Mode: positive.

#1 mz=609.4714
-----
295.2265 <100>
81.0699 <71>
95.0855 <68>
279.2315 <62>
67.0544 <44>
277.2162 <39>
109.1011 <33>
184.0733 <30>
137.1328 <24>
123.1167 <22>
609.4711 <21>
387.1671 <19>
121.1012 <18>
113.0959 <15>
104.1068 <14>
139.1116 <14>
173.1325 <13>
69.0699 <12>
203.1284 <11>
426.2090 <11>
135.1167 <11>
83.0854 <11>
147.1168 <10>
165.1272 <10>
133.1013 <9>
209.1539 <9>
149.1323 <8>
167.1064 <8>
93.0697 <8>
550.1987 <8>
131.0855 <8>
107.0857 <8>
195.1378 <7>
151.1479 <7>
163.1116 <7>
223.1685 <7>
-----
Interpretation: Small ions: 173.1325 C13H17+, 165.1272 C11H17O+, 163.1116 C11H15O+, 151.1479 C11H19+, 149.1323 C11H17+, 147.1168 C11H15+, 139.1116 C9H15O+, 137.1328 C10H17+, 135.1167 C10H15+, 133.1013 C10H13+, 131.0855 C10H11+, 123.1167 C9H15+, 121.1012 C9H13+, 113.0959 C7H13O+, 109.1011 C8H13+, 107.0857 C8H11+, 104.1068 C5H14NO+, 95.0855 C7H11+, 93.0697 C7H9+, 83.0854 C6H11+, 81.0699 C6H9+, 69.0699 C5H9+, 67.0544 C5H7+. Observed at 13.6 min.

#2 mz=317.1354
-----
317.1357 <100> = C16H22NaO5+ precursor
189.0158 <89> = C8H6NaO4+
60.0446 <48>
169.1198 <36> = C8H18NaO2+
299.2771 <20>
281.2669 <9>
171.0054 <7>
72.0444 <6>
61.0480 <6>
299.2019 <4>
203.1064 <4> = C13H15O2+
187.1480 <4>
71.0855 <3>
69.0699 <3>
243.2515 <3>
81.0697 <2>
57.0702 <2>
-----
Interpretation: Ion C16H22NaO5+, likely [M+Na]+ of C16H22O5; structure open. Class: Benzene and substituted derivatives. Observed at 13.6 min.
Chance of each structure for C16H22O5 [M+Na]+: Mono(2-ethyl-5-hydroxyhexyl)phthalate, CCC(CCC(C)O)COC(=O)c1ccccc1C(=O)O (43%); 2-[2-(2-hydroxyethyl)hexoxycarbonyl]benzoic acid, CCCCC(CCO)COC(=O)c1ccccc1C(=O)O (5%); something else (52%)

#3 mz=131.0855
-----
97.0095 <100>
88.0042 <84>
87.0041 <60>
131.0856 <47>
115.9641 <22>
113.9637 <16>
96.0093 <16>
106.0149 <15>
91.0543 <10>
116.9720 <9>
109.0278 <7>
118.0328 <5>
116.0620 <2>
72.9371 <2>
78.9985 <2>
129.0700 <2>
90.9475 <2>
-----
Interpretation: Ion formula probably C10H11+. Some main peaks are unassigned, so the spectrum may be mixed. Observed at 13.6 min.

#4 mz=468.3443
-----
104.1069 <100> = C5H14NO+
327.2889 <32> = C20H39O3+
468.3448 <32> = C23H51NO6P+ precursor
184.0733 <17> = C5H15NO4P+
86.0964 <5> = C5H12N+
62.0603 <5> = C2H8NO+
124.9997 <3>
60.0809 <2>
296.2940 <2>
-----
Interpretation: Likely the lipid LPC O-15:0 (C23H50NO6P, [M+H]+). Observed at 13.6 min.

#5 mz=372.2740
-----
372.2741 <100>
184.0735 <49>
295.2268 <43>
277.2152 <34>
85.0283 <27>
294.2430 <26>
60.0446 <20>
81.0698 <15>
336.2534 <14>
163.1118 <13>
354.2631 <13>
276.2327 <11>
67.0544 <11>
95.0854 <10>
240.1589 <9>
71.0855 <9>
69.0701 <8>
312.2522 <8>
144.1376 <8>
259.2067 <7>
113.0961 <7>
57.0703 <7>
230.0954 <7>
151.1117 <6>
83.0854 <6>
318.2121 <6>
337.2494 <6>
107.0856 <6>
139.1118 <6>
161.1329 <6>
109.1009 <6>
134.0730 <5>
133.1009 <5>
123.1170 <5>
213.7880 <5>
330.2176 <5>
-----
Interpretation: Precursor loses H2O to 354.2631, 2 H2O to 336.2534, C2H4O2 to 312.2522. Small ions: 163.1118 C11H15O+, 161.1329 C12H17+, 151.1117 C10H15O+, 139.1118 C9H15O+, 133.1009 C10H13+, 123.1170 C9H15+, 113.0961 C7H13O+, 109.1009 C8H13+, 107.0856 C8H11+, 95.0854 C7H11+, 85.0283 C4H5O2+, 83.0854 C6H11+, 81.0698 C6H9+, 71.0855 C5H11+, 69.0701 C5H9+, 67.0544 C5H7+, 60.0446 C2H6NO+, 57.0703 C4H9+. Observed at 13.6 min.

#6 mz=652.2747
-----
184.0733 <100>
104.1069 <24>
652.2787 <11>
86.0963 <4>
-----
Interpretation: Small ions: 104.1069 C5H14NO+. Candidate ion formulas, none certain: C35H42NO11+, score 0.31. Observed at 13.6 min.

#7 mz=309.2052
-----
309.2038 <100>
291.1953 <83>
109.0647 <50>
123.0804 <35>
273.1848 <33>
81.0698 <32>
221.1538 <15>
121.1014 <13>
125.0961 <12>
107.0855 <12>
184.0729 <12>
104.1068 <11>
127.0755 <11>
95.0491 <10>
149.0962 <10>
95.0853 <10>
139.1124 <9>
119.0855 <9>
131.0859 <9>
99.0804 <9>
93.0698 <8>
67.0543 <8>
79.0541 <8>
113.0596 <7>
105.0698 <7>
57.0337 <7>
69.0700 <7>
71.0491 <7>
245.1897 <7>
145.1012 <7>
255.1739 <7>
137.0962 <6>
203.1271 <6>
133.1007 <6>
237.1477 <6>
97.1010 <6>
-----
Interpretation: Precursor loses H2O to 291.1953, 2 H2O to 273.1848. Small ions: 149.0962 C10H13O+, 145.1012 C11H13+, 137.0962 C9H13O+, 133.1007 C10H13+, 131.0859 C10H11+, 127.0755 C7H11O2+, 125.0961 C8H13O+, 123.0804 C8H11O+, 121.1014 C9H13+, 119.0855 C9H11+, 113.0596 C6H9O2+, 109.0647 C7H9O+, 107.0855 C8H11+, 105.0698 C8H9+, 104.1068 C5H14NO+, 99.0804 C6H11O+, 97.1010 C7H13+, 95.0853 C7H11+, 95.0491 C6H7O+, 93.0698 C7H9+, 81.0698 C6H9+, 79.0541 C6H7+, 71.0491 C4H7O+, 69.0700 C5H9+, 67.0543 C5H7+, 57.0337 C3H5O+. Observed at 13.7 min.

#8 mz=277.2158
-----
277.2159 <100> = C18H29O2+ precursor
149.0233 <35>
69.0700 <25> = C5H9+
135.1167 <17> = C10H15+
121.1011 <15> = C9H13+
93.0699 <14> = C7H9+
149.1325 <13> = C11H17+
107.0855 <12> = C8H11+
259.2054 <11> = C18H27O+ (H2O lost)
81.0699 <10> = C6H9+
95.0855 <9> = C7H11+
67.0543 <7> = C5H7+
147.1167 <7> = C11H15+
79.0542 <7> = C6H7+
109.1011 <6> = C8H13+
133.1011 <6> = C10H13+
161.1324 <6> = C12H17+
163.1482 <6> = C12H19+
119.0854 <6> = C9H11+
165.1273 <5> = C11H17O+
105.0698 <5> = C8H9+
221.1535 <5> = C14H21O2+ (C4H8 lost)
241.1949 <5> = C18H25+ (2 H2O lost)
99.0805 <5> = C6H11O+
83.0854 <4> = C6H11+
151.1115 <4> = C10H15O+
111.1168 <4> = C8H15+
175.1481 <4> = C13H19+
167.0337 <4>
163.1119 <4> = C11H15O+
55.0545 <4> = C4H7+
71.0856 <4> = C5H11+
123.1167 <4> = C9H15+
207.1378 <3> = C13H19O2+ (C5H10 lost)
179.1432 <3> = C12H19O+ (C6H10O lost)
57.0701 <3> = C4H9+
-----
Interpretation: The ion is C18H29O2+. Class: Fatty Acyls. Observed at 13.7 min.

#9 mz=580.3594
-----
184.0733 <100> = C5H15NO4P+
104.1070 <77> = C5H14NO+
580.3610 <29> = C28H55NO9P+ precursor
86.0965 <7> = C5H12N+
562.3557 <6>
60.0811 <3>
439.2549 <3>
-----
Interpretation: Ion C28H55NO9P+, likely [M+H]+ of C28H54NO9P; structure open. Class: Glycerophospholipids. Observed at 13.7 min.

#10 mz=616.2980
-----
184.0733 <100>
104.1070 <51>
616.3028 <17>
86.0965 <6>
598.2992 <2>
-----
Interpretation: Small ions: 104.1070 C5H14NO+, 86.0965 C5H12N+. Candidate ion formulas, none certain: C33H43N3NaO7+, score 0.12. Observed at 13.7 min.

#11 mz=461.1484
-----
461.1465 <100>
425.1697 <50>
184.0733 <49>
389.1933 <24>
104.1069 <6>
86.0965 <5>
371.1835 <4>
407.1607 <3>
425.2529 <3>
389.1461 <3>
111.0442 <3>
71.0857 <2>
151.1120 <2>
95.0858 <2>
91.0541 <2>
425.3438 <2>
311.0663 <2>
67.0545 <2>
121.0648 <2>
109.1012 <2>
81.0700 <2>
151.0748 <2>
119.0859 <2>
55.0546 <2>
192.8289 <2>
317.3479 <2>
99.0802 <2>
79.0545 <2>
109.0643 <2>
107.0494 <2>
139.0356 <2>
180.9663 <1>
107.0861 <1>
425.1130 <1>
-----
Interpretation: Small ions: 111.0442 C6H7O2+, 104.1069 C5H14NO+, 86.0965 C5H12N+. Observed at 13.7 min.

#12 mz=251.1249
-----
251.1250 <100> = C12H20NaO4+ precursor
207.1357 <21> = C11H20NaO2+ (CO2 lost)
95.0855 <17> = C7H11+
81.0700 <16> = C6H9+
109.1009 <9> = C8H13+
135.1167 <9> = C10H15+
67.0544 <9> = C5H7+
57.0701 <8> = C4H9+
93.0698 <7> = C7H9+
107.0856 <6> = C8H11+
69.0700 <6> = C5H9+
121.1010 <6> = C9H13+
71.0855 <5> = C5H11+
99.0806 <5> = C6H11O+
85.0646 <5> = C5H9O+
83.0855 <5> = C6H11+
97.1010 <5> = C7H13+
223.1312 <5> = C11H20NaO3+ (CO lost)
92.0802 <5>
233.1893 <5>
123.1166 <4> = C9H15+
233.2269 <4>
149.1330 <4> = C11H17+
191.1795 <3>
153.1281 <3> = C10H17O+ (C2H3NaO3 lost)
173.1323 <3>
119.0854 <3> = C9H11+
205.1584 <3>
137.1327 <3> = C10H17+
215.1791 <3>
123.0802 <3> = C8H11O+
113.0963 <3> = C7H13O+
81.0333 <3> = C5H5O+
91.0542 <3> = C7H7+
55.0545 <3> = C4H7+
163.1109 <3> = C11H15O+ (CH5NaO3 lost)
-----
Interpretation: Ion C12H20NaO4+, likely [M+Na]+ of C12H20O4; structure open. Observed at 13.7 min.

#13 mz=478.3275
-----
478.3289 <100> = C24H49NO6P+ precursor
86.0964 <24> = C5H12N+
419.2553 <11> = C21H40O6P+ (C3H9N lost)
163.0153 <6> = C5H8O4P+
184.0732 <4> = C5H15NO4P+
124.9997 <3> = C2H6O4P+
337.2729 <2> = C21H37O3+
181.0261 <2> = C5H10O5P+
71.0857 <1> = C5H11+
95.0855 <1> = C7H11+
109.1011 <1> = C8H13+
83.0855 <1> = C6H11+
81.0700 <1>
57.0702 <1>
283.2619 <1>
71.0730 <1>
97.1016 <1>
239.2355 <1>
314.2201 <1>
-----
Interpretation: A weak lead: LPC 16:0, C24H50NO7P, [M+H-H2O]+. Observed at 13.7 min.

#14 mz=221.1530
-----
221.1535 <100> = C14H21O2+ precursor
156.9693 <42>
193.1585 <28> = C13H21O+ (CO lost)
175.1481 <24> = C13H19+ (CH2O2 lost)
161.1325 <23> = C12H17+ (C2H4O2 lost)
203.1429 <18> = C14H19O+ (H2O lost)
95.0854 <16> = C7H11+
119.0855 <16> = C9H11+
121.1013 <14> = C9H13+
133.1013 <13> = C10H13+ (C4H8O2 lost)
107.0855 <13> = C8H11+
93.0699 <13> = C7H9+
151.0750 <12> = C9H11O2+ (C5H10 lost)
81.0700 <11> = C6H9+
105.0698 <10> = C8H9+
138.9588 <10>
185.1324 <9> = C14H17+ (2 H2O lost)
67.0542 <9> = C5H7+
147.1171 <9> = C11H15+ (C3H6O2 lost)
203.1795 <8>
165.0912 <8> = C10H13O2+ (C4H8 lost)
147.0804 <7> = C10H11O+ (C4H10O lost)
113.9634 <7>
69.0700 <7> = C5H9+
175.1118 <7> = C12H15O+ (C2H6O lost)
159.1166 <6> = C12H15+ (C2H6O2 lost)
123.0801 <6> = C8H11O+ (C6H10O lost)
92.0792 <6>
107.0492 <6> = C7H7O+
123.1168 <6> = C9H15+ (C5H6O2 lost)
174.9797 <5>
161.0964 <5> = C11H13O+ (C3H8O lost)
135.1168 <4> = C10H15+ (C4H6O2 lost)
157.1009 <4> = C12H13+ (C2H8O2 lost)
165.0547 <4>
91.0540 <4> = C7H7+
-----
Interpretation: The ion is C14H21O2+. Observed at 13.7 min.

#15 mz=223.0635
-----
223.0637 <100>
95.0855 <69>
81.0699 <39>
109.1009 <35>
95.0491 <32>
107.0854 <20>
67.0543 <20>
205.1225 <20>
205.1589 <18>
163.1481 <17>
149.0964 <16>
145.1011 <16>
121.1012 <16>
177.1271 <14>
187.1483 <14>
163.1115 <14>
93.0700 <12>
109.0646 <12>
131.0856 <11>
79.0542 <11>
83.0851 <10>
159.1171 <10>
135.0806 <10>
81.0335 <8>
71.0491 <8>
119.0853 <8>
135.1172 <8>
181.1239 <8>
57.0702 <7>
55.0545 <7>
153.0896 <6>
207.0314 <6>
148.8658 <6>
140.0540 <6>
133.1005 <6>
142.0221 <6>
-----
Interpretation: Small ions: 135.0806 C9H11O+, 131.0856 C10H11+, 119.0853 C9H11+, 109.0646 C7H9O+, 107.0854 C8H11+, 95.0855 C7H11+, 95.0491 C6H7O+, 93.0700 C7H9+, 83.0851 C6H11+, 81.0699 C6H9+, 81.0335 C5H5O+, 79.0542 C6H7+, 71.0491 C4H7O+, 67.0543 C5H7+, 57.0702 C4H9+, 55.0545 C4H7+. Observed at 13.8 min.

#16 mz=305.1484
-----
305.1475 <100> = C12H27NaO5P+ precursor
249.0855 <21> = C8H19NaO5P+ (C4H8 lost)
193.0233 <3> = C4H11NaO5P+
95.0851 <3> = C7H11+
287.1992 <3>
161.1343 <2>
233.0912 <2> = C8H19NaO4P+ (C4H8O lost)
205.9083 <2>
177.0272 <2>
92.0802 <2>
91.0540 <2> = C7H7+
81.0698 <2> = C6H9+
220.2013 <2>
81.0336 <2> = C5H5O+
72.0157 <2>
58.0651 <2>
60.9423 <1>
51.9985 <1>
-----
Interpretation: Ion formula probably C12H27NaO5P+. A better scan would help confirm this. Observed at 13.8 min.
Chance of each structure for C12H27O5P [M+Na]+: dibutyl 3-hydroxybutyl phosphate, CCCCOP(=O)(OCCCC)OCCC(C)O (8%); CC(C)COP(=O)(OCC(C)C)OCC(C)(C)O (in silico) (5%); CC(C)COP(=O)(OCC(C)C)OCC(C)CO (in silico) (4%); something else (83%)

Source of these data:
Organism: Homo sapiens
Sample metadata: method: LC-MS/MS positive, data-dependent MS2 setting IE1; material: serum (reference material SRM 909c)
Title: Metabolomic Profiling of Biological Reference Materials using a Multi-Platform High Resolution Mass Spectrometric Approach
